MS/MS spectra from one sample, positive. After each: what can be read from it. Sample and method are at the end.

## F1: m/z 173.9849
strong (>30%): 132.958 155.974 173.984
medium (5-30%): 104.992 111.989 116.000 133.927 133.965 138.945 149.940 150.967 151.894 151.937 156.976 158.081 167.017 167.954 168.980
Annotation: Reads as inorganic or metal-containing ion. RT = 0.3 min

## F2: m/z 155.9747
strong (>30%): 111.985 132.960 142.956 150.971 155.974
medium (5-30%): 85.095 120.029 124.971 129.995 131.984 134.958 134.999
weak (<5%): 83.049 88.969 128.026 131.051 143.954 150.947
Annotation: Reads as inorganic or metal-containing ion. RT = 1.6 min

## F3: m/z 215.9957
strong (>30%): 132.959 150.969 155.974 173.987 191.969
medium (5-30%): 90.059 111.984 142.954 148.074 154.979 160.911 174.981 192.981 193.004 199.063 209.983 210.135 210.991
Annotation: Reads as inorganic or metal-containing ion. RT = 0.3 min

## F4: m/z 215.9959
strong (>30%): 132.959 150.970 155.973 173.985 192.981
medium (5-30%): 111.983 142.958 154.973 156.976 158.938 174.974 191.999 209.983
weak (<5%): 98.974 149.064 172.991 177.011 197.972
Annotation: Reads as inorganic or metal-containing ion. RT = 0.8 min

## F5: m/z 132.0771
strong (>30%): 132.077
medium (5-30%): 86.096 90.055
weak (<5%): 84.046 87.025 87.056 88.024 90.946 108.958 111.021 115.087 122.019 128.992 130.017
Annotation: Ion formula C4H10N3O2+; adduct and structure open. RT = 0.3 min

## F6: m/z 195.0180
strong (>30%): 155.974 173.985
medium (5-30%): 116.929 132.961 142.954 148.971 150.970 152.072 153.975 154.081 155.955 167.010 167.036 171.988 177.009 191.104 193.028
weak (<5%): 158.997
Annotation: Reads as inorganic or metal-containing ion. RT = 0.8 min

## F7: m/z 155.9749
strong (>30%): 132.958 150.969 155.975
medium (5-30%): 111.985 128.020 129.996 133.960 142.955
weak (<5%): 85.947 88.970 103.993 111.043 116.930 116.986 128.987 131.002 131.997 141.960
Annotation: Reads as inorganic or metal-containing ion. RT = 0.9 min

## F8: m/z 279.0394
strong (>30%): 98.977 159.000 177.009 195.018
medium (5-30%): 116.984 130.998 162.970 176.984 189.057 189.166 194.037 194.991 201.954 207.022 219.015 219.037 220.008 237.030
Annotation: Reads as metal adduct ion. This scan alone may not settle the call. RT = 1.7 min

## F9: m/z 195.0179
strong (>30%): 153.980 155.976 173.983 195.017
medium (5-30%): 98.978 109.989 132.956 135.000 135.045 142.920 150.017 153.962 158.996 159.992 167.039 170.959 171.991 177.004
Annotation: Reads as inorganic or metal-containing ion. RT = 1.4 min

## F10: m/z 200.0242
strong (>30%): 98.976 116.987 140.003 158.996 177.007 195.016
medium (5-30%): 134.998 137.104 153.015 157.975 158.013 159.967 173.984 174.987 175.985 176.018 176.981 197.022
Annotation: Reads as calcium adduct ion (CaC6H10NO4+). RT = 1.3 min

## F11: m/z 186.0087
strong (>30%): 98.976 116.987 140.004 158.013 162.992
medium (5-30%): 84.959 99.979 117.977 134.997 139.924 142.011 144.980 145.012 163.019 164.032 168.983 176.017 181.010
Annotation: Reads as calcium adduct ion (CaC6H7N2ONa+). This scan alone may not settle the call. RT = 1.2 min

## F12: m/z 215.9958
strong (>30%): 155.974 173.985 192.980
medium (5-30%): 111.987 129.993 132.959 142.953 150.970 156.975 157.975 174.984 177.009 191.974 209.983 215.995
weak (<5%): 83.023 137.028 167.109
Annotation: Reads as inorganic or metal-containing ion. RT = 1.4 min

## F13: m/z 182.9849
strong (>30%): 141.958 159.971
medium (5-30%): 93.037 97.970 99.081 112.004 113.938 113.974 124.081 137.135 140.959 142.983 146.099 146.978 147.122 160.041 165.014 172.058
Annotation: Reads as inorganic or metal-containing ion. This scan alone may not settle the call. RT = 1.6 min

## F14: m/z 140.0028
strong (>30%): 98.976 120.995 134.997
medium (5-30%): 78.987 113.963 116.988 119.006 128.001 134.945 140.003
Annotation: Reads as inorganic or metal-containing ion. RT = 1.0 min

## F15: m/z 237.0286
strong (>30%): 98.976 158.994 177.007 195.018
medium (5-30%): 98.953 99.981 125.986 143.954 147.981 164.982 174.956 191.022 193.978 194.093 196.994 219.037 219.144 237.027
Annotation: Neutral losses: C2H2O to 195.018, C2H4O2 to 177.007. Formula candidates: C5H9N4O5S+ 0.13. RT = 1.5 min

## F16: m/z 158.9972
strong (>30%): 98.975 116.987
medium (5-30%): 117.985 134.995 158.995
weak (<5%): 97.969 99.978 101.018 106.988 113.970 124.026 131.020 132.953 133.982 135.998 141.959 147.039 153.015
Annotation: Reads as inorganic or metal-containing ion. RT = 0.3 min

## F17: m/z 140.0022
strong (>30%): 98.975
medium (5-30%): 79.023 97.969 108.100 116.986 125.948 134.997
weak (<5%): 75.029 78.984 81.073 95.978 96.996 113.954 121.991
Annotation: Reads as inorganic or metal-containing ion. RT = 0.5 min

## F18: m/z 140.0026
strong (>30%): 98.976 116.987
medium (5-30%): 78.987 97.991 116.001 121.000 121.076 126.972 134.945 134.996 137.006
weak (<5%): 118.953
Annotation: Reads as inorganic or metal-containing ion. RT = 1.5 min

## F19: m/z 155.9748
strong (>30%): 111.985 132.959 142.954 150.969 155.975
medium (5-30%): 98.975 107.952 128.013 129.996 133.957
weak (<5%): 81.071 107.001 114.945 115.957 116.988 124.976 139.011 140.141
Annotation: Reads as inorganic or metal-containing ion. RT = 0.3 min

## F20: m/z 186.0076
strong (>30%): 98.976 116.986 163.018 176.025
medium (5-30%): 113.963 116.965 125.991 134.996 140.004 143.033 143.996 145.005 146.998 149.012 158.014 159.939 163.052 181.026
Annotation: Reads as calcium adduct ion (CaC6H7N2ONa+). This scan alone may not settle the call. RT = 0.5 min

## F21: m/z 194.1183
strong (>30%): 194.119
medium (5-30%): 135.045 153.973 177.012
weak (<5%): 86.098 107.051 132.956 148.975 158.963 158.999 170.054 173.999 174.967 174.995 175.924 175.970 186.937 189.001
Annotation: Neutral losses: C3H9N to 135.045. Formula candidates: C11H16NO2+ 0.09. RT = 0.3 min

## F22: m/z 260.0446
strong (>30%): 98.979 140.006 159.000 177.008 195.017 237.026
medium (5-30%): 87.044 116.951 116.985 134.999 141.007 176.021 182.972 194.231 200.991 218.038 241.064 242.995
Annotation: Reads as calcium adduct ion (CaC8H14NO6+). This scan alone may not settle the call. RT = 0.6 min

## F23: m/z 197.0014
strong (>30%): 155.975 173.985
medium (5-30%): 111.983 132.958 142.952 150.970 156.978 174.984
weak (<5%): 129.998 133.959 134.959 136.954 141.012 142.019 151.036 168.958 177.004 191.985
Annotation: Reads as inorganic or metal-containing ion. RT = 0.4 min

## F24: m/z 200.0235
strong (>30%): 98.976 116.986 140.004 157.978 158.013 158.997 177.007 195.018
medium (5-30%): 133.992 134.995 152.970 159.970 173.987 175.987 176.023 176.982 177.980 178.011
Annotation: Reads as calcium adduct ion (CaC6H10NO4+). RT = 0.8 min

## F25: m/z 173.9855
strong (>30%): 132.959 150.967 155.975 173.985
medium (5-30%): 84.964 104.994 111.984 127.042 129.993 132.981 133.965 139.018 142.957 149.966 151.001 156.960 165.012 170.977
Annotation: Reads as inorganic or metal-containing ion. RT = 1.1 min

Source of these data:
Instrument: maXis
Run type: pooled QC
Title: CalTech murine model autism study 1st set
